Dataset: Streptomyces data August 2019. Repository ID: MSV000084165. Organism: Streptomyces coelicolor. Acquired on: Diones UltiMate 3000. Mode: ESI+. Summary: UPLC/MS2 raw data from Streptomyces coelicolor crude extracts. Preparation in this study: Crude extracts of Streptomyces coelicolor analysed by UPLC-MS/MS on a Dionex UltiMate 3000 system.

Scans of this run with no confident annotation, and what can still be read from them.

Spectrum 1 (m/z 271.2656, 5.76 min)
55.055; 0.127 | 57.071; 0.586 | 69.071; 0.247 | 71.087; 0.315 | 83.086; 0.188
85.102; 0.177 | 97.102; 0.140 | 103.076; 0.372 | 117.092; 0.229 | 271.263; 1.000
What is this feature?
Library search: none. Formula: undetermined. Small ions: 97.102 C7H13+, 85.102 C6H13+, 83.086 C6H11+, 71.087 C5H11+, 69.071 C5H9+, 57.071 C4H9+, 55.055 C4H7+.

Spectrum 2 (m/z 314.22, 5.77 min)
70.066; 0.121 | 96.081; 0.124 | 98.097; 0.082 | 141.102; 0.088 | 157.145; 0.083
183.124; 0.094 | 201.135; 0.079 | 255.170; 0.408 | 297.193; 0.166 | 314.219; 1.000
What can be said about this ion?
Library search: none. Formula: undetermined. Small ions: 98.097 C6H12N+, 96.081 C6H10N+, 70.066 C4H8N+. Often a marker: 70.066 (proline immonium); isomers are possible.

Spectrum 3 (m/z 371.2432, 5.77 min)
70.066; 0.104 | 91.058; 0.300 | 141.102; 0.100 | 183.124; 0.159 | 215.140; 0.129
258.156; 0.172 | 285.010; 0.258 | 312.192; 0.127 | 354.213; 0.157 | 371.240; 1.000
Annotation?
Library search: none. Formula: undetermined. Small ions: 70.066 C4H8N+. Often a marker: 70.066 (proline immonium); isomers are possible.

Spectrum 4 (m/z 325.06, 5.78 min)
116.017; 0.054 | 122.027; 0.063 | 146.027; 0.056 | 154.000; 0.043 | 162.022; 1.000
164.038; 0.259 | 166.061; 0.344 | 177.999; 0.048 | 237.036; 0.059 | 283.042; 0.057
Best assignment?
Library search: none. Formula: undetermined.

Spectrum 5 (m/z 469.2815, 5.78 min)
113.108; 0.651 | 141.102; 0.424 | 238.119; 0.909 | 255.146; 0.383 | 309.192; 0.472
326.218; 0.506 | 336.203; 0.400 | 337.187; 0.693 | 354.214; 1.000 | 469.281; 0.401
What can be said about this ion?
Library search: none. Formula: undetermined. Small ions: 113.108 C6H13N2+.

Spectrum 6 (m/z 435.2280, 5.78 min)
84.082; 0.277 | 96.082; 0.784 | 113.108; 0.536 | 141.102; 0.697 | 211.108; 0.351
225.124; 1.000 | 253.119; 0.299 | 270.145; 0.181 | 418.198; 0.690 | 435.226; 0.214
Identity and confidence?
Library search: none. Formula: undetermined. Small ions: 113.108 C6H13N2+, 96.082 C6H10N+, 84.082 C5H10N+. Often a marker: 84.082 (lysine or pipecolate immonium); isomers are possible.

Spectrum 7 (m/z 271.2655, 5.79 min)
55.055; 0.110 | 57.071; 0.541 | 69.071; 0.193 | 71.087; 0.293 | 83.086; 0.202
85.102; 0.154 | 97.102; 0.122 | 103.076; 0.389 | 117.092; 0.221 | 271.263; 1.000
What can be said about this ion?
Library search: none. Formula: undetermined. Small ions: 97.102 C7H13+, 85.102 C6H13+, 83.086 C6H11+, 71.087 C5H11+, 69.071 C5H9+, 57.071 C4H9+, 55.055 C4H7+.

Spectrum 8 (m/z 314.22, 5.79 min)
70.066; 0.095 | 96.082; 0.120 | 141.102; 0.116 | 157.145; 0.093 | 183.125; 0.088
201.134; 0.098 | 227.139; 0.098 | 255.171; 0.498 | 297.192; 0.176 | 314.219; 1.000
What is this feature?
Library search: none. Formula: undetermined. Small ions: 96.082 C6H10N+, 70.066 C4H8N+. Often a marker: 70.066 (proline immonium); isomers are possible.

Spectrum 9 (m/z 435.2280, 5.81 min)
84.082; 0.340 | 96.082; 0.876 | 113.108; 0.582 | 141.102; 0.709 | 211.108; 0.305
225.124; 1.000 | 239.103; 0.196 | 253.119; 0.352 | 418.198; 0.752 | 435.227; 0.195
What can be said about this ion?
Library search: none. Formula: undetermined. Small ions: 113.108 C6H13N2+, 96.082 C6H10N+, 84.082 C5H10N+. Often a marker: 84.082 (lysine or pipecolate immonium); isomers are possible.

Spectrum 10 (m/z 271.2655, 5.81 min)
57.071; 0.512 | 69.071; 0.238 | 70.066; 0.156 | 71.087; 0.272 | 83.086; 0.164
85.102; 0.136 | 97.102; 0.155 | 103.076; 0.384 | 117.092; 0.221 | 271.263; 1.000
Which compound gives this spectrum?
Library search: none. Formula: undetermined. Small ions: 97.102 C7H13+, 85.102 C6H13+, 83.086 C6H11+, 71.087 C5H11+, 70.066 C4H8N+, 69.071 C5H9+, 57.071 C4H9+. Often a marker: 70.066 (proline immonium); isomers are possible.

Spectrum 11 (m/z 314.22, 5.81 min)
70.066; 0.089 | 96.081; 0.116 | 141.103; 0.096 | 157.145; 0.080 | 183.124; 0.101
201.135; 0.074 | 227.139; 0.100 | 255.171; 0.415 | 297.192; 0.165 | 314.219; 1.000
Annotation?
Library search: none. Formula: undetermined. Small ions: 96.081 C6H10N+, 70.066 C4H8N+. Often a marker: 70.066 (proline immonium); isomers are possible.

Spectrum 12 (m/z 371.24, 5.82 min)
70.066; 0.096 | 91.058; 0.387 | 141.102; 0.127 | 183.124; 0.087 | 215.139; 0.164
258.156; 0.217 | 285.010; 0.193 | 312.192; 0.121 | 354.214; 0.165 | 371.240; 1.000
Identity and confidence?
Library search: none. Formula: undetermined. Small ions: 70.066 C4H8N+. Often a marker: 70.066 (proline immonium); isomers are possible.

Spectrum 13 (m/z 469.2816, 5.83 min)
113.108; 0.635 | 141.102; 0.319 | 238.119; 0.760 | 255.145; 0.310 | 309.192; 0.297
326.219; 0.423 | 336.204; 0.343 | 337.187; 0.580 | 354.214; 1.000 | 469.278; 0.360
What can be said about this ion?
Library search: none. Formula: undetermined. Small ions: 113.108 C6H13N2+.

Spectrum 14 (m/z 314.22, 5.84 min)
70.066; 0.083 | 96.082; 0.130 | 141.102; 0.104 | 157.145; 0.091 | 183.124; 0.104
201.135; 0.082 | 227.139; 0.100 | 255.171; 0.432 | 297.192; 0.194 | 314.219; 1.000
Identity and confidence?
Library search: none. Formula: undetermined. Small ions: 96.082 C6H10N+, 70.066 C4H8N+. Often a marker: 70.066 (proline immonium); isomers are possible.

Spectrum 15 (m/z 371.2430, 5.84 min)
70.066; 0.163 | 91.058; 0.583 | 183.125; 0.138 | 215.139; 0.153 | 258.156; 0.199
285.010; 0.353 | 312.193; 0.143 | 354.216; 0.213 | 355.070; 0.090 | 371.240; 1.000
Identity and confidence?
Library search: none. Formula: undetermined. Small ions: 70.066 C4H8N+. Often a marker: 70.066 (proline immonium); isomers are possible.

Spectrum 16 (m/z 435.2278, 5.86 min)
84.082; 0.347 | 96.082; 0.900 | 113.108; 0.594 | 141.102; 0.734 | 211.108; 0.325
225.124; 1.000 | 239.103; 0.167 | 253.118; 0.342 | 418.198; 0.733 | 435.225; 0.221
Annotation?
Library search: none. Formula: undetermined. Small ions: 113.108 C6H13N2+, 96.082 C6H10N+, 84.082 C5H10N+. Often a marker: 84.082 (lysine or pipecolate immonium); isomers are possible.

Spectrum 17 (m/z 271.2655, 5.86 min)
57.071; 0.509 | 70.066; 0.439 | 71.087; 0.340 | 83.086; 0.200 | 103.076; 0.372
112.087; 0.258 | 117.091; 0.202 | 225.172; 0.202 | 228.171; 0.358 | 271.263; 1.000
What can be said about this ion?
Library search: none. Formula: undetermined. Small ions: 83.086 C6H11+, 71.087 C5H11+, 70.066 C4H8N+, 57.071 C4H9+. Often a marker: 70.066 (proline immonium); isomers are possible.

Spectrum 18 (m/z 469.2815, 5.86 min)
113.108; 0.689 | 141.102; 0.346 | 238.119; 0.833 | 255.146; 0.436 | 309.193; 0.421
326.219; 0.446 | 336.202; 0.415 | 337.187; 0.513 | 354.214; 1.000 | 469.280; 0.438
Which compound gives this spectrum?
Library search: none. Formula: undetermined. Small ions: 113.108 C6H13N2+.

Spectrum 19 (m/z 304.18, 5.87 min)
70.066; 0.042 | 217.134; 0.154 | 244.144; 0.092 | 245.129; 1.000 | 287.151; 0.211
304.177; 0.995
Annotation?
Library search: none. Formula: undetermined.

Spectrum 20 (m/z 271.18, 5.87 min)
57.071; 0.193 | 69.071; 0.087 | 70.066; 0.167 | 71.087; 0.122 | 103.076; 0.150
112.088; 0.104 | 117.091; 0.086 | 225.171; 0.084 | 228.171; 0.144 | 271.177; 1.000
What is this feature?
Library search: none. Formula: undetermined. Small ions: 71.087 C5H11+, 70.066 C4H8N+, 69.071 C5H9+, 57.071 C4H9+. Often a marker: 70.066 (proline immonium); isomers are possible.

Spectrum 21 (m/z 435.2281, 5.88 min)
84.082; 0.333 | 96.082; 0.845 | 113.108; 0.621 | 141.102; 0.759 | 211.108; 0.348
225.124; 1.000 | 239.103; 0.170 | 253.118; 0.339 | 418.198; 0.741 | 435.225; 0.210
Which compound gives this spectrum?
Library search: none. Formula: undetermined. Small ions: 113.108 C6H13N2+, 96.082 C6H10N+, 84.082 C5H10N+. Often a marker: 84.082 (lysine or pipecolate immonium); isomers are possible.

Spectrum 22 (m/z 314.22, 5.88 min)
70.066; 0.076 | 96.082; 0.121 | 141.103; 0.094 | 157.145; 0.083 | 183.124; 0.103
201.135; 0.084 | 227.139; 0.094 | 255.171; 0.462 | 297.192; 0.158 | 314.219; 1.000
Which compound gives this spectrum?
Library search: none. Formula: undetermined. Small ions: 96.082 C6H10N+, 70.066 C4H8N+. Often a marker: 70.066 (proline immonium); isomers are possible.

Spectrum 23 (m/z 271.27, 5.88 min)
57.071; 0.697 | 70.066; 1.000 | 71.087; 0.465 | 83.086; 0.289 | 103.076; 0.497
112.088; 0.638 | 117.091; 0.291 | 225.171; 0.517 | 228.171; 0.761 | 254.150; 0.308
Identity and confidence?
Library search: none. Formula: undetermined. Small ions: 71.087 C5H11+, 70.066 C4H8N+, 57.071 C4H9+. Often a marker: 70.066 (proline immonium); isomers are possible.

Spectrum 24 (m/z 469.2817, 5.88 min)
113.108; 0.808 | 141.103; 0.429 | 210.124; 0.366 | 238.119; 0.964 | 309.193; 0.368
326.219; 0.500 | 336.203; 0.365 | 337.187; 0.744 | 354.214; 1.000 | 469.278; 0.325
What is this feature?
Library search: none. Formula: undetermined. Small ions: 113.108 C6H13N2+.

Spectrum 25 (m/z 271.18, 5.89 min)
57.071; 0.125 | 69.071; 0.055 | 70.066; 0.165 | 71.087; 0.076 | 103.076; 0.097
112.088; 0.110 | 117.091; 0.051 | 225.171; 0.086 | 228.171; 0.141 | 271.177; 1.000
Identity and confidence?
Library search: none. Formula: undetermined. Small ions: 71.087 C5H11+, 70.066 C4H8N+, 69.071 C5H9+, 57.071 C4H9+. Often a marker: 70.066 (proline immonium); isomers are possible.

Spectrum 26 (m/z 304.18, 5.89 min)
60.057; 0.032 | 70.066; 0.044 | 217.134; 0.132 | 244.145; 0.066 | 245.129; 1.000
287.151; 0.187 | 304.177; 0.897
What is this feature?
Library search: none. Formula: undetermined.

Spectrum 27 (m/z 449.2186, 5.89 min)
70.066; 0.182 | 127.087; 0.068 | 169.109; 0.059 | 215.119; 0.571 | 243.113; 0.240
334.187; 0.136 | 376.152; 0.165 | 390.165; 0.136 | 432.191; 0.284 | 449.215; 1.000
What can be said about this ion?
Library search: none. Formula: undetermined. Small ions: 70.066 C4H8N+. Often a marker: 70.066 (proline immonium); isomers are possible.

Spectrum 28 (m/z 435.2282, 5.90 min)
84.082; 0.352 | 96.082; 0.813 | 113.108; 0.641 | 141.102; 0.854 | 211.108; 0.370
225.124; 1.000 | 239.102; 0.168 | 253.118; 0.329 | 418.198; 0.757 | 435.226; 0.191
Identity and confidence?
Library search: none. Formula: undetermined. Small ions: 113.108 C6H13N2+, 96.082 C6H10N+, 84.082 C5H10N+. Often a marker: 84.082 (lysine or pipecolate immonium); isomers are possible.

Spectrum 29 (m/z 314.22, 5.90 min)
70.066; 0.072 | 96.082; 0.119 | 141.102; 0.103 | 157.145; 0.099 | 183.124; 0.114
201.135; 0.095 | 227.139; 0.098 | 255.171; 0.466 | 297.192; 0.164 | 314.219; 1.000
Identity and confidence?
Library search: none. Formula: undetermined. Small ions: 96.082 C6H10N+, 70.066 C4H8N+. Often a marker: 70.066 (proline immonium); isomers are possible.

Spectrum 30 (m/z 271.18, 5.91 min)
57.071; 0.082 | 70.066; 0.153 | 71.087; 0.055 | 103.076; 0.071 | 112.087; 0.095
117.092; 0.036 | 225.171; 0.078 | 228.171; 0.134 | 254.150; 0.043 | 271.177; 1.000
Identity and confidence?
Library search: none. Formula: undetermined. Small ions: 71.087 C5H11+, 70.066 C4H8N+, 57.071 C4H9+. Often a marker: 70.066 (proline immonium); isomers are possible.
